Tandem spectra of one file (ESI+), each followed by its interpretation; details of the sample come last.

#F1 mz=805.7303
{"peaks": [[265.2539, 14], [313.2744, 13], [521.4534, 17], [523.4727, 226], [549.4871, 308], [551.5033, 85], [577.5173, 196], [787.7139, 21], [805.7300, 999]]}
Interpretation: Ion formula probably C51H97O6+. This ion alone may not settle the call. Estimated probability 0.60. Retention time: 620 s.
Fragment ions: 265.2539 C18H33O+; 313.2744 C19H37O3+; 523.4727 C33H63O4+; 549.4871 C35H65O4+; 551.5033 C35H67O4+; 577.5173 C37H69O4+; 787.7139 C51H95O5+ (loss of H2O); 805.7300 precursor

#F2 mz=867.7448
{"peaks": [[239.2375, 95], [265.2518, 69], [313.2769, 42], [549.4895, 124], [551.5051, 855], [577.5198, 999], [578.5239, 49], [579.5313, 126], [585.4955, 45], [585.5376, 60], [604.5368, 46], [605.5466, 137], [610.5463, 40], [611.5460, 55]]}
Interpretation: Ion formula probably C54H100NaO6+. Retention time: 634 s.
Fragment ions: 239.2375 C16H31O+; 549.4895 C35H65O4+; 551.5051 C35H67O4+; 579.5313 C35H72NaO4+; 605.5466 C37H74NaO4+

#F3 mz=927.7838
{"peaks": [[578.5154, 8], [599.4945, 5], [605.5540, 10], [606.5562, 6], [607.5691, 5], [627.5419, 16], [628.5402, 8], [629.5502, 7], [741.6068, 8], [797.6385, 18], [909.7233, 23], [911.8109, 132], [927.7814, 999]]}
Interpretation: Composition C57H108KO6+; not identified further. This ion alone may not settle the call. Retention time: 664 s.

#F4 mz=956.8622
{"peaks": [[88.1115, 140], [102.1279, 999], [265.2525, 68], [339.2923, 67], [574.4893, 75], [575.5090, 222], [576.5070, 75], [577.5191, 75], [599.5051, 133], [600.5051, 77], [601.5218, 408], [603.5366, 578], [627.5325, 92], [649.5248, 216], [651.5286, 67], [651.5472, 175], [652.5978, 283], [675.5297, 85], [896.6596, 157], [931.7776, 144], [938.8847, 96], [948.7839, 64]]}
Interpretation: Composition C61H114NO6+; not identified further. Class: Glycerolipids. This scan alone may not settle the call. Estimated probability 0.96. Retention time: 616 s.
Fragment ions: 265.2525 C18H33O+; 577.5191 C37H69O4+; 599.5051 C39H67O4+; 601.5218 C39H69O4+; 603.5366 C39H71O4+; 627.5325 C41H71O4+; 649.5248 C39H71NO6+•; 651.5472 C39H73NO6+•

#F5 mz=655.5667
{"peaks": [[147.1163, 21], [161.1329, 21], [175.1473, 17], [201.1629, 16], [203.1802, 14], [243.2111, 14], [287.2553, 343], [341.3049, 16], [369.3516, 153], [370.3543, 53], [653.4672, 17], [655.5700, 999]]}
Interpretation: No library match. No confident formula. By mass alone: 161.1329 C12H17+, 147.1163 C11H15+. Retention time: 646 s.

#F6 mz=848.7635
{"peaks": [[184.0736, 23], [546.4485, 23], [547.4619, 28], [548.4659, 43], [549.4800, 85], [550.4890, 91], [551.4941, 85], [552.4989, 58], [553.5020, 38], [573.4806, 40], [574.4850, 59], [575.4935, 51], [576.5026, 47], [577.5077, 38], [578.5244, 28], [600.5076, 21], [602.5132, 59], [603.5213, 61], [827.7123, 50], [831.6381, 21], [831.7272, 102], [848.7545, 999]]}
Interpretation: Ion formula probably C53H100NO6+. What was isolated is the M+2 isotope of that ion. Estimated probability 0.86. Retention time: 600 s.

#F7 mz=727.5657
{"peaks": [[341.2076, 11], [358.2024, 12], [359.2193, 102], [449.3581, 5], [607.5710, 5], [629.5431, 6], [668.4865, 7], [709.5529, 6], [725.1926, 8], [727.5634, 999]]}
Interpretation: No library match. Candidate ion formulas, none certain: C44H75N2O6+ 0.22. Retention time: 688 s.

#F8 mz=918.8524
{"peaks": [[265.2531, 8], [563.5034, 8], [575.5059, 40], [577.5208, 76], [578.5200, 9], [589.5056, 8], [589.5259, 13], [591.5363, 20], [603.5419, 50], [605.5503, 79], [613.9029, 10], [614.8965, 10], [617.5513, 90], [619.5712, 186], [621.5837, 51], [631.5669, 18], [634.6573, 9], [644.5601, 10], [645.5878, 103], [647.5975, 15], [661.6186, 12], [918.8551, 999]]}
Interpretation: Composition C58H112NO6+; not identified further. Class: Glycerolipids. Estimated probability 1.00. Retention time: 660 s.
Fragment ions: 265.2531 C18H33O+; 563.5034 C36H67O4+; 575.5059 C37H67O4+; 577.5208 C37H69O4+; 591.5363 C38H71O4+; 605.5503 C39H73O4+; 617.5513 C40H73O4+; 621.5837 C40H77O4+; 631.5669 C41H75O4+; 647.5975 C42H79O4+; 918.8551 precursor

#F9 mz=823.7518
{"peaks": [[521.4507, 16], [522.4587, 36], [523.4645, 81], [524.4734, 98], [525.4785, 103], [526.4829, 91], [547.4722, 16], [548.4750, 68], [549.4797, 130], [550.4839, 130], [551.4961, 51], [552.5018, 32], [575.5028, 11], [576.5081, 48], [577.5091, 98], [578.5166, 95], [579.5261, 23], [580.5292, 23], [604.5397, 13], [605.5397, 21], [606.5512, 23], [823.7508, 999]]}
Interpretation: Ion formula probably C50H99N2O6+. Estimated probability 0.58. Retention time: 610 s.
Fragment ions: 521.4507 C28H61N2O6+; 526.4829 C32H64NO4+; 550.4839 C34H64NO4+; 552.5018 C34H66NO4+; 575.5028 C32H67N2O6+; 577.5091 C36H67NO4+•; 578.5166 C36H68NO4+; 580.5292 C36H70NO4+; 605.5397 C38H71NO4+•; 823.7508 precursor

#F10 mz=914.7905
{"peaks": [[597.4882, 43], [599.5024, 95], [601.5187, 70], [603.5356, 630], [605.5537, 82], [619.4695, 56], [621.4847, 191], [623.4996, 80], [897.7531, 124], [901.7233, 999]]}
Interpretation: Composition C57H104NO7+; not identified further. Retention time: 603 s.

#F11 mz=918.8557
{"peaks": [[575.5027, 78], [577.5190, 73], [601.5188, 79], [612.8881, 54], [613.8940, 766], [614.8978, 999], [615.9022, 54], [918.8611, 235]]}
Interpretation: Ion formula probably C58H112NO6+. Much of the strong signal is not assigned to this ion. Retention time: 624 s.

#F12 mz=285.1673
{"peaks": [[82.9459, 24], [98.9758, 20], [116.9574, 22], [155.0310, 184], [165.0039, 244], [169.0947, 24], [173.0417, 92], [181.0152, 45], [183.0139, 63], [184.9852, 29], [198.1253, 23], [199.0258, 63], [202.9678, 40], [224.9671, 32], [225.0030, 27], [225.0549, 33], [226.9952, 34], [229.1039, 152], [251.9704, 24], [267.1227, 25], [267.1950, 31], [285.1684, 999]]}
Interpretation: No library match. No confident formula. Mass differences fit C4H8 to 229.1039. Retention time: 745 s.

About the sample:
Run type: pooled QC
Project: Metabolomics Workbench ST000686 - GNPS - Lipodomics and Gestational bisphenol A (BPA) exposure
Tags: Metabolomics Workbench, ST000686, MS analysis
